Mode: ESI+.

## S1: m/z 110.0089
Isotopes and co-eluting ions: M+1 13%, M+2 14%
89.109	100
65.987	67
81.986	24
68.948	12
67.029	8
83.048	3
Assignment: Reads as inorganic or metal-containing ion. This scan alone may not settle the call. Confidence 0.77. tR 300 s. Collision energy 35.

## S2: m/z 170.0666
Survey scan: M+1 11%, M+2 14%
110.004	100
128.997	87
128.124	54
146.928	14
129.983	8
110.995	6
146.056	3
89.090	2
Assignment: Probably not a sample metabolite as such: magnesium adduct ion, MgC7H11N2Na+. This scan alone may not settle the call. Confidence 0.72. tR 300 s. Collision energy 35.

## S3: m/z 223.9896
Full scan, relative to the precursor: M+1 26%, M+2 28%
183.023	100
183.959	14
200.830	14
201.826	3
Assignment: Reads as inorganic or metal-containing ion. This scan alone may not settle the call. Confidence 0.78. tR 300 s. Collision energy 35.

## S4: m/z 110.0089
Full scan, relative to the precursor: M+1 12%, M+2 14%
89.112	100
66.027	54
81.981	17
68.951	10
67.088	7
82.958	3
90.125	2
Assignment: Reads as inorganic or metal-containing ion. This scan alone may not settle the call. Confidence 0.78. tR 301 s. Collision energy 35.

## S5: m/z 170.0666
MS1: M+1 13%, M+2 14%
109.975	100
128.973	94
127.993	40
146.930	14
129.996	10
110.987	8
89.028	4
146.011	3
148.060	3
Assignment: Probably not a sample metabolite as such: magnesium adduct ion, MgC7H11N2Na+. This scan alone may not settle the call. Confidence 0.72. tR 302 s. Collision energy 35.

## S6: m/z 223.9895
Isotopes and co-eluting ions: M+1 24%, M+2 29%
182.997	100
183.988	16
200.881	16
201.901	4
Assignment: Reads as inorganic or metal-containing ion. This scan alone may not settle the call. Confidence 0.78. tR 302 s. Collision energy 35.

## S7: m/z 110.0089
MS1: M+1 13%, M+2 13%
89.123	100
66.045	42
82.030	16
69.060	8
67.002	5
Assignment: Reads as inorganic or metal-containing ion. This scan alone may not settle the call. Confidence 0.77. tR 303 s. Collision energy 35.

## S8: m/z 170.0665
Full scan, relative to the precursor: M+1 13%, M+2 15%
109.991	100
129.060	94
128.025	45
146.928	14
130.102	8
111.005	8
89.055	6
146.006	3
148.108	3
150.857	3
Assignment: Probably not a sample metabolite as such: magnesium adduct ion, MgC7H11N2Na+. This scan alone may not settle the call. Confidence 0.72. tR 303 s. Collision energy 35.

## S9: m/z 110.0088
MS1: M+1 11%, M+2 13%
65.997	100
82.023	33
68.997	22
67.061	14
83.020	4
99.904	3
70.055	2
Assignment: Reads as inorganic or metal-containing ion. This scan alone may not settle the call. Confidence 0.78. tR 305 s. Collision energy 35.

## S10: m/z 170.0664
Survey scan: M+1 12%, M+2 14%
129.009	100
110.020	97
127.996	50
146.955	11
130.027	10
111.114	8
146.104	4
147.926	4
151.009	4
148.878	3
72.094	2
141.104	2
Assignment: Probably not a sample metabolite as such: magnesium adduct ion, MgC7H11N2Na+. This scan alone may not settle the call. Confidence 0.72. tR 305 s. Collision energy 35.

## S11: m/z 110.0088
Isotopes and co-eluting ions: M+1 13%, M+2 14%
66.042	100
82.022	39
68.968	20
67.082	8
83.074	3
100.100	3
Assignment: Reads as inorganic or metal-containing ion. This scan alone may not settle the call. Confidence 0.77. tR 306 s. Collision energy 35.

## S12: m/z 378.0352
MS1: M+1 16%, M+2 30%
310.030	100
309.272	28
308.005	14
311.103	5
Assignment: Reads as inorganic or metal-containing ion. This scan alone may not settle the call. Confidence 0.78. tR 307 s. Collision energy 35.

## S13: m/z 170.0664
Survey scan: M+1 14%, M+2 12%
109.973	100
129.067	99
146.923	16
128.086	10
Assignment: Probably not a sample metabolite as such: magnesium adduct ion, MgC7H11N2Na+. This scan alone may not settle the call. Confidence 0.72. tR 307 s. Collision energy 35.

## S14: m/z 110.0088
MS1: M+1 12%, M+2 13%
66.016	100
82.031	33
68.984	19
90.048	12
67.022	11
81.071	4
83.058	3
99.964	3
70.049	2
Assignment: Reads as inorganic or metal-containing ion. This scan alone may not settle the call. Confidence 0.78. tR 308 s. Collision energy 35.

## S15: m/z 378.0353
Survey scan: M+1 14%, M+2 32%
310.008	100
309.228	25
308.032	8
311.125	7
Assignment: Reads as inorganic or metal-containing ion. This scan alone may not settle the call. Confidence 0.78. tR 309 s. Collision energy 35.

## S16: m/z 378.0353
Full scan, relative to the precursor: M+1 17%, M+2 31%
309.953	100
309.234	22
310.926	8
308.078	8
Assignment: Reads as inorganic or metal-containing ion. This scan alone may not settle the call. Confidence 0.78. tR 311 s. Collision energy 35.

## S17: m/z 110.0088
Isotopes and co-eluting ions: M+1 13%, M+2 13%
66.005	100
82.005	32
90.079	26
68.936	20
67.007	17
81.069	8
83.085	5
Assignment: Reads as inorganic or metal-containing ion. This scan alone may not settle the call. Confidence 0.78. tR 311 s. Collision energy 35.

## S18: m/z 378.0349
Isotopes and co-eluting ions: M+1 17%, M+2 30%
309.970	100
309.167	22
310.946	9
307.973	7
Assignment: Reads as inorganic or metal-containing ion. Confidence 0.80. tR 314 s. Collision energy 35.

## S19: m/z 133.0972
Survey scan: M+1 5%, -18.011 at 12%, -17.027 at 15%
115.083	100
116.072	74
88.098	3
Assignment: Tentative composition C5H13N2O2+. tR 315 s. Collision energy 35.

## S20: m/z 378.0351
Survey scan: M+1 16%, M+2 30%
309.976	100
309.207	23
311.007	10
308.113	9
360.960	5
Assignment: Reads as inorganic or metal-containing ion. This scan alone may not settle the call. Confidence 0.78. tR 316 s. Collision energy 35.

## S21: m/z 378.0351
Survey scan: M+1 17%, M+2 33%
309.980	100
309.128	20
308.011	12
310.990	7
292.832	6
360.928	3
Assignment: Reads as inorganic or metal-containing ion. This scan alone may not settle the call. Confidence 0.78. tR 318 s. Collision energy 35.

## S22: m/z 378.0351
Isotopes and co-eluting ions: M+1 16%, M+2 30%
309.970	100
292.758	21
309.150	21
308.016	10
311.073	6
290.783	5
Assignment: Reads as inorganic or metal-containing ion. This scan alone may not settle the call. Confidence 0.78. tR 320 s. Collision energy 35.

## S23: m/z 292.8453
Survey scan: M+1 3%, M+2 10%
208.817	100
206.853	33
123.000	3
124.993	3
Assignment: Reads as inorganic or metal-containing ion. Confidence 0.65. tR 326 s. Collision energy 35.

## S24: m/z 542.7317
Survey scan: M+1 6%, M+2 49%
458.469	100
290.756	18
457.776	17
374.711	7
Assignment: Reads as inorganic or metal-containing ion. This scan alone may not settle the call. Confidence 0.78. tR 327 s. Collision energy 35.

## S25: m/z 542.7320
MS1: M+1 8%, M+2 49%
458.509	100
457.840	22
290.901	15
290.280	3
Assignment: Reads as inorganic or metal-containing ion. Confidence 0.65. tR 330 s. Collision energy 35.

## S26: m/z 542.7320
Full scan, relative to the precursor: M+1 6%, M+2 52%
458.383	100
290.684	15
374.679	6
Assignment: Reads as inorganic or metal-containing ion. This scan alone may not settle the call. Confidence 0.78. tR 332 s. Collision energy 35.

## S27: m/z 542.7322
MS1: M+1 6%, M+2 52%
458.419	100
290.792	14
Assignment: Reads as inorganic or metal-containing ion. This scan alone may not settle the call. Confidence 0.78. tR 334 s. Collision energy 35.

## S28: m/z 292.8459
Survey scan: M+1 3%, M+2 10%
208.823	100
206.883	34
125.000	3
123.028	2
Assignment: Reads as inorganic or metal-containing ion. Confidence 0.65. tR 335 s. Collision energy 35.

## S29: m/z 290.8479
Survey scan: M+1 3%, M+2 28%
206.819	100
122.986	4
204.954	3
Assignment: Reads as inorganic or metal-containing ion. Confidence 0.65. tR 341 s. Collision energy 35.

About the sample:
Listed for the study as a whole: Jatropha curcas, blank sample
Acquired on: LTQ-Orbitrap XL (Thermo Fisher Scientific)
This injection: dev stage: stage 4; tissue: fruit; isolate: KDRI2022_SE15_JC0004
Project: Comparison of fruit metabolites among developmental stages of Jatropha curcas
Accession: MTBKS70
